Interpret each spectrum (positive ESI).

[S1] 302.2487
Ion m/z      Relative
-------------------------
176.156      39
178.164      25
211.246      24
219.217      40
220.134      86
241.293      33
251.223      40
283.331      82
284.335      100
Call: Ion formula probably C18H33NNaO+. Another ion of the same compound would help confirm this. Eluted at 1737 s.

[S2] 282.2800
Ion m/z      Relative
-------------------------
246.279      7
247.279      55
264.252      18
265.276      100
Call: Ion formula C18H36NO+; adduct and structure open. This scan alone may not settle the call. Eluted at 1739 s.

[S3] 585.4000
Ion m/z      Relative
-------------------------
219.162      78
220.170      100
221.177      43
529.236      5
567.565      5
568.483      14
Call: Tentative formulas, best first: C39H53O4+, score 0.16. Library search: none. Eluted at 1742 s.

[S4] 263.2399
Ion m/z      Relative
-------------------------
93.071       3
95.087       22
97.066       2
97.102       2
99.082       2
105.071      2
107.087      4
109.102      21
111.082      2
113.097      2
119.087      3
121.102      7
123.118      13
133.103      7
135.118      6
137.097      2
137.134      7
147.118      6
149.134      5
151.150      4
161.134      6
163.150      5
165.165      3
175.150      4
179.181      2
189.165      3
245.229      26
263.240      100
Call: Ion formula C18H31O+; adduct and structure open. Likely class: Fatty Acyls. (p = 1.00). Eluted at 1752 s.
Fragment ions: m/z 93.071 C7H9+ (C11H22O lost); m/z 95.087 C7H11+ (C11H20O lost); m/z 97.066 C6H9O+ (C12H22 lost); m/z 97.102 C7H13+ (C11H18O lost); m/z 99.082 C6H11O+ (C12H20 lost); m/z 105.071 C8H9+ (C10H22O lost); m/z 107.087 C8H11+ (C10H20O lost); m/z 109.102 C8H13+ (C10H18O lost); m/z 111.082 C7H11O+ (C11H20 lost); m/z 113.097 C7H13O+ (C11H18 lost); m/z 119.087 C9H11+ (C9H20O lost); m/z 121.102 C9H13+ (C9H18O lost); m/z 123.118 C9H15+ (C9H16O lost); m/z 133.103 C10H13+ (C8H18O lost); m/z 135.118 C10H15+ (C8H16O lost); m/z 137.097 C9H13O+ (C9H18 lost); m/z 137.134 C10H17+ (C8H14O lost); m/z 147.118 C11H15+ (C7H16O lost); m/z 149.134 C11H17+ (C7H14O lost); m/z 151.150 C11H19+ (C7H12O lost); m/z 161.134 C12H17+ (C6H14O lost); m/z 163.150 C12H19+ (C6H12O lost); m/z 165.165 C12H21+ (C6H10O lost); m/z 175.150 C13H19+ (C5H12O lost); m/z 179.181 C13H23+ (C5H8O lost); m/z 189.165 C14H21+ (C4H10O lost); m/z 245.229 C18H29+ (H2O lost); m/z 263.240 precursor

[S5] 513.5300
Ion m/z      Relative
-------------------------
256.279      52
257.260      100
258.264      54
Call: Ion formula probably C32H67N2O2+. What was isolated is the M+2 isotope of that ion. (p = 0.56). Eluted at 1761 s.

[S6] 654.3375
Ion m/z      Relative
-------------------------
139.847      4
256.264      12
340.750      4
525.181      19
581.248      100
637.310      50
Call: Ion formula probably C33H54NO8P2+. (p = 0.58). Eluted at 1783 s.
Fragment ions: m/z 256.264 C16H34NO+; m/z 525.181 C25H35O8P2+ (C8H19N lost); m/z 581.248 C29H43O8P2+ (C4H11N lost); m/z 637.310 C33H51O8P2+ (NH3 lost)
Structure candidates for C33H50O8P2 [M+NH4]+, most likely first: CC(C)(C)c1ccc(OP2(=O)OCC3(CO2)COP(=O)(Oc2ccc(C(C)(C)C)cc2C(C)(C)C)OC3)c(C(C)(C)C)c1 0.17; not listed 0.83

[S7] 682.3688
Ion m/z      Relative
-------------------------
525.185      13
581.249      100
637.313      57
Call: Neutral losses: C2H7N to 637.313. Tentative formulas, best first: C31H56NO15+, score 0.45. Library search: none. Eluted at 1794 s.

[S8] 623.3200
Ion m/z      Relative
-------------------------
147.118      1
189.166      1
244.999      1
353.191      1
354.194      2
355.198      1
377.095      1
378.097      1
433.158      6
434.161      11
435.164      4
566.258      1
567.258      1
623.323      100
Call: Ion formula probably C33H51O7P2+. What was isolated is the M+2 isotope of that ion. Eluted at 1797 s.

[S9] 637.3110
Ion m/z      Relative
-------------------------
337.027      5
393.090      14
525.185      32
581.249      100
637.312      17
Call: Neutral losses: C4H8 to 581.249. Tentative formulas, best first: C29H49O15+, score 0.42. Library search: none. Eluted at 1799 s.

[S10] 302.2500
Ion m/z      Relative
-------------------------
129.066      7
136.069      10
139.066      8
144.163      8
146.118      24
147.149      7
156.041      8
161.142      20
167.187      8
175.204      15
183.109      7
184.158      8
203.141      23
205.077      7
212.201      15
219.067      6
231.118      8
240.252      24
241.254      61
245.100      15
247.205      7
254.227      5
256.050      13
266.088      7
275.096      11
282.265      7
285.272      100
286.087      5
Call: Ion formula probably C18H33NNaO+. Another ion of the same compound would help confirm this. Eluted at 1802 s.

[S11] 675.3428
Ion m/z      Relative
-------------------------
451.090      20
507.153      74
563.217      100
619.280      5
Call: Tentative formulas, best first: C36H51O12+, score 0.17. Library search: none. Eluted at 1807 s.

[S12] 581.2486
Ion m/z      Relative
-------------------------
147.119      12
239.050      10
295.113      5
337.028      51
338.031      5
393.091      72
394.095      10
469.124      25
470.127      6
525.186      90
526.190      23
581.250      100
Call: Neutral losses: C4H8 to 525.186. Small ions: 147.119 C11H15+. Formula: undetermined. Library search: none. Eluted at 1814 s.

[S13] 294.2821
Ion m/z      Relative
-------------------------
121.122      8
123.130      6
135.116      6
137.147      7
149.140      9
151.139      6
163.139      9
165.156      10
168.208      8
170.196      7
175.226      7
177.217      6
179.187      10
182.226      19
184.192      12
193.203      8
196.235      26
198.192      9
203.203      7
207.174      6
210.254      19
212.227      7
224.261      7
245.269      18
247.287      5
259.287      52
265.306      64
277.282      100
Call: Ion formula probably C19H36NO+. This scan alone may not settle the call. Much of the strong signal is not assigned to this ion. Eluted at 1816 s.

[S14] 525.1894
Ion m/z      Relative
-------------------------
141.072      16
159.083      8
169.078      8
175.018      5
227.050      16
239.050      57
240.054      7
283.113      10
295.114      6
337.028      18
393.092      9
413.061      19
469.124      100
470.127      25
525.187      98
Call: Neutral losses: C4H8 to 469.124. Small ions: 141.072 C11H9+. Formula: undetermined. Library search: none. Eluted at 1819 s.

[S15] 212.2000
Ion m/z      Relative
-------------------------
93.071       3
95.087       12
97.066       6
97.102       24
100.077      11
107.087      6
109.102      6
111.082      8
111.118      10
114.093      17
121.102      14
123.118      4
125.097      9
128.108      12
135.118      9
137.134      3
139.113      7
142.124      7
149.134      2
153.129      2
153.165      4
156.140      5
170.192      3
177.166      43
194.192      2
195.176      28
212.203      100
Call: Ion C13H26NO+, likely [M+H]+ of C13H25NO; structure open. (p = 0.86). Eluted at 1851 s.
Fragment ions: m/z 93.071 C7H9+ (C6H17NO lost); m/z 95.087 C7H11+ (C6H15NO lost); m/z 97.066 C6H9O+ (C7H17N lost); m/z 97.102 C7H13+ (C6H13NO lost); m/z 100.077 C5H10NO+ (C8H16 lost); m/z 107.087 C8H11+ (C5H15NO lost); m/z 109.102 C8H13+ (C5H13NO lost); m/z 111.082 C7H11O+ (C6H15N lost); m/z 111.118 C8H15+ (C5H11NO lost); m/z 114.093 C6H12NO+ (C7H14 lost); m/z 123.118 C9H15+ (C4H11NO lost); m/z 125.097 C8H13O+ (C5H13N lost); m/z 128.108 C7H14NO+ (C6H12 lost); m/z 135.118 C10H15+ (C3H11NO lost); m/z 137.134 C10H17+ (C3H9NO lost); m/z 139.113 C9H15O+ (C4H11N lost); m/z 142.124 C8H16NO+ (C5H10 lost); m/z 149.134 C11H17+ (C2H9NO lost); m/z 153.129 C10H17O+ (C3H9N lost); m/z 153.165 C11H21+ (C2H5NO lost); m/z 156.140 C9H18NO+ (C4H8 lost); m/z 170.192 C11H24N+ (C2H2O lost); m/z 177.166 C13H21+ (H2O + NH3 lost); m/z 194.192 C13H24N+ (H2O lost); m/z 195.176 C13H23O+ (NH3 lost); m/z 212.203 precursor

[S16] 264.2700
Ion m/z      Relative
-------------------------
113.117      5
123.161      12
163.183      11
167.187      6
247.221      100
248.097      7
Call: Ion formula C18H34N+; adduct and structure open. Another ion of the same compound would help confirm this. Much of the strong signal is not assigned to this ion. Eluted at 1858 s.

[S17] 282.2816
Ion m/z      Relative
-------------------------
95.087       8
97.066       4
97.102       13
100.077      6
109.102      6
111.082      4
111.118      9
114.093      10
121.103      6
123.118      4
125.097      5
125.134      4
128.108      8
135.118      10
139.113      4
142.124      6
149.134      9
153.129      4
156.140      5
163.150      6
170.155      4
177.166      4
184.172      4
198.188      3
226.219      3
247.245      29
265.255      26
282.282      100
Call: A weak lead: FA 18:1 amide, C18H35NO, [M+H]+. (p = 0.53). Eluted at 1859 s.
Fragment ions: m/z 95.087 C7H11+ (C11H25NO lost); m/z 97.066 C6H9O+ (C12H27N lost); m/z 97.102 C7H13+ (C11H23NO lost); m/z 100.077 C5H10NO+ (C13H26 lost); m/z 109.102 C8H13+ (C10H23NO lost); m/z 111.082 C7H11O+ (C11H25N lost); m/z 111.118 C8H15+ (C10H21NO lost); m/z 114.093 C6H12NO+ (C12H24 lost); m/z 121.103 C9H13+ (C9H23NO lost); m/z 123.118 C9H15+ (C9H21NO lost); m/z 125.097 C8H13O+ (C10H23N lost); m/z 125.134 C9H17+ (C9H19NO lost); m/z 128.108 C7H14NO+ (C11H22 lost); m/z 135.118 C10H15+ (C8H21NO lost); m/z 139.113 C9H15O+ (C9H21N lost); m/z 142.124 C8H16NO+ (C10H20 lost); m/z 149.134 C11H17+ (C7H19NO lost); m/z 153.129 C10H17O+ (C8H19N lost); m/z 156.140 C9H18NO+ (C9H18 lost); m/z 170.155 C10H20NO+ (C8H16 lost); m/z 184.172 C11H22NO+ (C7H14 lost); m/z 198.188 C12H24NO+ (C6H12 lost); m/z 226.219 C14H28NO+ (C4H8 lost); m/z 247.245 C18H31+ (H2O + NH3 lost); m/z 265.255 C18H33O+ (NH3 lost); m/z 282.282 precursor

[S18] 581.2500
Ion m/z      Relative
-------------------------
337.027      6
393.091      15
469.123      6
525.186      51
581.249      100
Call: Neutral losses: C4H8 to 525.186. Tentative formulas, best first: C25H41O15+, score 0.39. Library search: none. Eluted at 1875 s.

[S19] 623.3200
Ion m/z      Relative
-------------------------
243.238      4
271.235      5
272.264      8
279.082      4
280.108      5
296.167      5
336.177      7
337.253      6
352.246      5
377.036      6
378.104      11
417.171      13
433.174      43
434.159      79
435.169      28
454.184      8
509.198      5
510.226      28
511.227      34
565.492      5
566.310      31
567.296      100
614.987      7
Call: Ion formula probably C33H51O7P2+. What was isolated is the M+2 isotope of that ion. Eluted at 1903 s.

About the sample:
Source: Mus musculus
Acquired on: LTQ Orbitrap Velos
Preparation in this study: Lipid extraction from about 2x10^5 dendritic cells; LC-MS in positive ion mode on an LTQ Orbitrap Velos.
Sample metadata: material: dendritic cells; treatment: untreated; time: 0 h; method: lipidomics, positive mode, LTQ Orbitrap Velos
Title: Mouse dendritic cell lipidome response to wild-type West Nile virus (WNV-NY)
Tags: omics, proteomics, West Nile virus
